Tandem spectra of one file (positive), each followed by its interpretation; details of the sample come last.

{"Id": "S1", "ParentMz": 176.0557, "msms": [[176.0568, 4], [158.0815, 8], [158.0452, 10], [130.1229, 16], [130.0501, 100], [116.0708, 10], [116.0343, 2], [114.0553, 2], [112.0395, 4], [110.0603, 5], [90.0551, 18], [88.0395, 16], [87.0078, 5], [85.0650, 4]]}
Tentatively Alanine, N-(carboxyacetyl)-, CC(NC(=O)CC(=O)O)C(=O)O (C6H9NO5, [M+H]+). Retention time: 468 s. Energy setting: 30.
Peaks: m/z 87.0078 C3H3O3+ loss of C3H7NO2; m/z 88.0395 C3H6NO2+ loss of C3H4O3; m/z 90.0551 C3H8NO2+ loss of C3H2O3; m/z 112.0395 C5H6NO2+ loss of CH2O2 + H2O; m/z 130.0501 C5H8NO3+ loss of CH2O2; m/z 158.0452 C6H8NO4+ loss of H2O; m/z 176.0568 precursor
Chance of each structure for C6H9NO5 [M+H]+: 0.64 Alanine, N-(carboxyacetyl)-, CC(NC(=O)CC(=O)O)C(=O)O; 0.05 3-hydroxy-2-(2-oxopropanoylamino)propanoic acid, CC(=O)C(=O)NC(CO)C(=O)O; 0.31 something else

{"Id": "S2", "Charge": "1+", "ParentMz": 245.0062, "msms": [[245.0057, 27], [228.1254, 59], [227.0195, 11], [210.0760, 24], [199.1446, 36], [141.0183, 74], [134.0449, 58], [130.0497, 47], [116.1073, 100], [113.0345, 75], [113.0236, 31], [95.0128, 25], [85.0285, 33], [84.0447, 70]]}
Composition C7H10KO7+; not identified further. Another ion of the same compound would help confirm this. Much of the strong signal is not assigned to this ion. Retention time: 469 s. Energy setting: 30.

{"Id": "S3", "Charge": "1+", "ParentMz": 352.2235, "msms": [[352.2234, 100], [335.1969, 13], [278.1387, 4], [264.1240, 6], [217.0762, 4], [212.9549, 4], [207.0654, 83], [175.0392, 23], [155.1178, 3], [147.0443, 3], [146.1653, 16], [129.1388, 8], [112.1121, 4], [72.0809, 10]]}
[M+H]+ of C18H29N3O4, probably COc1cc(C=CC(=O)NCCCCNCCCN)cc(OC)c1O. Retention time: 471 s. Energy setting: 30.
Peaks: m/z 72.0809 C4H10N+; m/z 112.1121 C7H14N+; m/z 129.1388 C7H17N2+ from *CCCCNCCCN; m/z 146.1653 C7H20N3+ from *NCCCCNCCCN; m/z 175.0392 C10H7O3+; m/z 207.0654 C11H11O4+ from *C(=O)C=Cc1cc(OC)c(O)c(OC)c1; m/z 264.1240 C14H18NO4+ from *CCCNC(=O)C=Cc1cc(OC)c(O)c(OC)c1; m/z 278.1387 C15H20NO4+ from *CCCCNC(=O)C=Cc1cc(OC)c(O)c(OC)c1; m/z 335.1969 C18H27N2O4+ loss of NH3; m/z 352.2234 precursor
Chance of each structure for C18H29N3O4 [M+H]+: 0.74 COc1cc(C=CC(=O)NCCCCNCCCN)cc(OC)c1O; 0.26 something else

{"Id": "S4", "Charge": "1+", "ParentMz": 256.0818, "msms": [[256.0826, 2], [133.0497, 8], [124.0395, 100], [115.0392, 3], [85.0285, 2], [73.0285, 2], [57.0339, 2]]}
[M]+ of C11H14NO6, probably ribosylnicotinic acid, O=C([O-])c1ccc[n+](C2OC(CO)C(O)C2O)c1. Retention time: 473 s. Energy setting: 30.
Peaks: m/z 124.0395 C6H6NO2+ from *[n+]1cccc(C(=O)[O-])c1; m/z 133.0497 C5H9O4+ from *C1OC(CO)C(O)C1O; m/z 256.0826 precursor
Chance of each structure for C11H13NO6 [M]+: 0.83 ribosylnicotinic acid, O=C([O-])c1ccc[n+](C2OC(CO)C(O)C2O)c1; 0.17 something else

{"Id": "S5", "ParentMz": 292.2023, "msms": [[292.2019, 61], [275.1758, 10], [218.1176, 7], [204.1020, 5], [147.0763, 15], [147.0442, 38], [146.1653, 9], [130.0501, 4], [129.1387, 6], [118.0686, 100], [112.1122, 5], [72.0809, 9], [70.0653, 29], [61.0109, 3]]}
Composition C16H26N3O2+; not identified further. The spectrum may be mixed. Retention time: 474 s. Energy setting: 30.

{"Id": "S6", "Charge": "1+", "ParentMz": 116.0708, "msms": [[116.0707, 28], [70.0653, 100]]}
Best structure, with high confidence: Proline, O=C(O)C1CCCN1 (C5H9NO2, [M+H]+). This scan alone may not settle the call. Retention time: 474 s. Energy setting: 30.
Peaks: m/z 70.0653 C4H8N+ pyrrolinium (proline/pyrrolidine immonium); m/z 116.0707 precursor
Chance of each structure for C5H9NO2 [M+H]+: 0.90 Proline, O=C(O)C1CCCN1; 0.10 something else

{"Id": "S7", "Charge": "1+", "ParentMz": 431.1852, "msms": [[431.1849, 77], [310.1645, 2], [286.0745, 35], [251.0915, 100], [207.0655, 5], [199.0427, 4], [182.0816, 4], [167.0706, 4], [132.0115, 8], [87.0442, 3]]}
Formula candidates: C19H31N2O7S+ 0.86. If C19H31N2O7S+: assigned ions: 286.0745 C12H16NO5S+, 251.0915 C13H15O5+, 207.0655 C11H11O4+, 199.0427 C9H11O3S+, 167.0706 C9H11O3+, 132.0115 C4H6NO2S+. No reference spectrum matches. Retention time: 474 s. Energy setting: 30.

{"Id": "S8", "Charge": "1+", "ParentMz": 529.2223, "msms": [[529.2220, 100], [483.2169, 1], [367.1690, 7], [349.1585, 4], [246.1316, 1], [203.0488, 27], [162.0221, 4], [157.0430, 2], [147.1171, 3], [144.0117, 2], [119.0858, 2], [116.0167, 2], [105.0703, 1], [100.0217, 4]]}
Mass differences fit C6H10O5 to 367.1690, C6H12O6 to 349.1585. Formula candidates: C24H37N2O9S+ 0.86. Top candidate: [M+H]+ of C24H36N2O9S. If C24H37N2O9S+: assigned ions: 367.1690 C18H27N2O4S+, 349.1585 C18H25N2O3S+, 246.1316 C15H20NS+, 162.0221 C5H8NO3S+, 157.0430 C6H9N2OS+, 147.1171 C11H15+, 144.0117 C5H6NO2S+, 119.0858 C9H11+, 116.0167 C4H6NOS+, 100.0217 C4H6NS+. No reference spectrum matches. Retention time: 475 s. Energy setting: 30.

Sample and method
Species: Arabidopsis thaliana
Mass spectrometer: Thermo Q Exactive HF hybrid Orbitrap
This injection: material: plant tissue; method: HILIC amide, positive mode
Data set: Arabidopsis Nit1 knockout metabolomics
